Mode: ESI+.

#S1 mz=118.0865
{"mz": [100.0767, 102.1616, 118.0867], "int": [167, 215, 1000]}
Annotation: Ion formula C5H12NO2+; adduct and structure open. This scan alone may not settle the call. RT 0.8 min.

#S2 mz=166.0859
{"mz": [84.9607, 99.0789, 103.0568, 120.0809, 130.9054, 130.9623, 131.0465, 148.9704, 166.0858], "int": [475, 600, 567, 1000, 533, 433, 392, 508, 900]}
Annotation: Likely formula C9H11NO2 ([M+H]+, ion C9H12NO2+). RT 0.8 min.

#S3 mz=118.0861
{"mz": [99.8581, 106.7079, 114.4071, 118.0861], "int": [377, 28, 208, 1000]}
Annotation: Best ion formula, uncertain: C5H12NO2+. This scan alone may not settle the call. RT 0.9 min.

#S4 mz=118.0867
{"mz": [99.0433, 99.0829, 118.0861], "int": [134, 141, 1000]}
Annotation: Best ion formula, uncertain: C5H12NO2+. RT 0.9 min.

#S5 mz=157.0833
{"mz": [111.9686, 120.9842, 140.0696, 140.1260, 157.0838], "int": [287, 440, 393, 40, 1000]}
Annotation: Best ion formula, uncertain: C6H14NaO3+. Another ion of the same compound would help confirm this. RT 1.0 min.

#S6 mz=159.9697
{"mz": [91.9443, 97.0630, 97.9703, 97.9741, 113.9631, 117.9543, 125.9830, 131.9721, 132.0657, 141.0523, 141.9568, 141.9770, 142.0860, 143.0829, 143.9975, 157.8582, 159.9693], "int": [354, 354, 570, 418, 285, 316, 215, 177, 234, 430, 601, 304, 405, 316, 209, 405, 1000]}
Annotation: Best ion formula, uncertain: C4H2NO4S+. This scan alone may not settle the call. Some main peaks are unassigned, so the spectrum may be mixed. RT 1.0 min.

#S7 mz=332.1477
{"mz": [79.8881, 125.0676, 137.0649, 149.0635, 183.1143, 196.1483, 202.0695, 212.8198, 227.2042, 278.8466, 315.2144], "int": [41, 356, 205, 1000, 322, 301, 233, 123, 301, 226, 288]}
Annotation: Best ion formula, uncertain: C18H22NO5+. This scan alone may not settle the call. Some main peaks are unassigned, so the spectrum may be mixed. RT 1.0 min.

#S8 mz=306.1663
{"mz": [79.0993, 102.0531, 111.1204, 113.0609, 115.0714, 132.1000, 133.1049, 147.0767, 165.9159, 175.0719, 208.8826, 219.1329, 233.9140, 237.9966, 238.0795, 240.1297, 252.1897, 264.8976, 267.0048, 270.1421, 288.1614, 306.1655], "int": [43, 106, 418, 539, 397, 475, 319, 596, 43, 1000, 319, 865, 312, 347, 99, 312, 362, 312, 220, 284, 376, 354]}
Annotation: Ion formula C12H24N3O6+; adduct and structure open. This scan alone may not settle the call. RT 1.0 min.

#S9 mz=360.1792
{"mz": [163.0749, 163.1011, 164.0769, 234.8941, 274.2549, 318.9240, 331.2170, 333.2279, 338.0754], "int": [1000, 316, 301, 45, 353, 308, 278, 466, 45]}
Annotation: Best ion formula, uncertain: C20H26NO5+. This scan alone may not settle the call. Some main peaks are unassigned, so the spectrum may be mixed. RT 1.1 min.

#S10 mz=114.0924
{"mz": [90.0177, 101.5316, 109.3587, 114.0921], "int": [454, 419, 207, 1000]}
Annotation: Best ion formula, uncertain: C6H12NO+. This scan alone may not settle the call. RT 1.2 min.

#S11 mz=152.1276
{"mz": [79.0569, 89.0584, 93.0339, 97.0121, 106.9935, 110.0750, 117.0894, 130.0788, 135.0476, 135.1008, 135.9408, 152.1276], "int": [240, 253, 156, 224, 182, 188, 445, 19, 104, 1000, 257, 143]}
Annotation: Best ion formula, uncertain: C6H18NO3+. RT 1.2 min.

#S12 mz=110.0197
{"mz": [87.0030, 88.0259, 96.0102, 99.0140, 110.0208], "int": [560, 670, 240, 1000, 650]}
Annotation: Probably not a sample metabolite as such: magnesium adduct ion, MgC2H7O2Na+. This scan alone may not settle the call. (p = 0.80). RT 1.2 min.

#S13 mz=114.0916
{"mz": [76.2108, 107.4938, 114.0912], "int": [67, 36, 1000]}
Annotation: Ion formula C6H12NO+; adduct and structure open. This scan alone may not settle the call. RT 1.2 min.

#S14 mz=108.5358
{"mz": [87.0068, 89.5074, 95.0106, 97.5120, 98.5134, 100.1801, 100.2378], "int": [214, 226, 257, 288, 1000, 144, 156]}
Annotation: Reads as inorganic or metal-containing ion. This scan alone may not settle the call. (p = 0.63). RT 1.3 min.

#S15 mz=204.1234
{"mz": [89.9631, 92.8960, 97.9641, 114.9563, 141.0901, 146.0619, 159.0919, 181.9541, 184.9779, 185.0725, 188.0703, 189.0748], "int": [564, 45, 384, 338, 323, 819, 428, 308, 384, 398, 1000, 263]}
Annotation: Best ion formula, uncertain: C9H18NO4+. The call may need more than this one scan. Some main peaks are unassigned, so the spectrum may be mixed. RT 1.3 min.

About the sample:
Sample origin: Homo sapiens
Acquired on: maXis
Sample metadata: time: week 9; method: C18 positive ESI, maXis Q-TOF; material: skin swab, Armpit; clinical group: healthy; treatment: personal products resumed
Study: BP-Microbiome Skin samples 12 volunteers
